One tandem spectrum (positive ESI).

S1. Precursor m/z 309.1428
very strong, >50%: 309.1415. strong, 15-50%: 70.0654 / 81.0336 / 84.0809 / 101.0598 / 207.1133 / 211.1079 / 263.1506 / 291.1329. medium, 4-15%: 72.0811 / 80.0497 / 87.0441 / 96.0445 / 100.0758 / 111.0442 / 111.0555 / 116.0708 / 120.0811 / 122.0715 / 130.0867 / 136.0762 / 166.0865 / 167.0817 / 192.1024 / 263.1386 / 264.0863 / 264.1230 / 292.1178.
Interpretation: Neutral losses: H2O to 291.1329, C2H7N to 264.0863, CH2O2 to 263.1386. Low-mass fragments fit 167.0817 C8H11N2O2+, 136.0762 C8H10NO+, 130.0867 C6H12NO2+, 122.0715 C6H8N3+, 120.0811 C8H10N+, 116.0708 C5H10NO2+, 111.0555 C5H7N2O+, 111.0442 C6H7O2+, 101.0598 C5H9O2+, 100.0758 C5H10NO+, 96.0445 C5H6NO+, 87.0441 C4H7O2+, 84.0809 C5H10N+, 81.0336 C5H5O+, 80.0497 C5H6N+, 72.0811 C4H10N+, 70.0654 C4H8N+. Observed at 0.9 min.

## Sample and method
Organism or sample type: Homo sapiens
Acquired on: Q Exactive
Study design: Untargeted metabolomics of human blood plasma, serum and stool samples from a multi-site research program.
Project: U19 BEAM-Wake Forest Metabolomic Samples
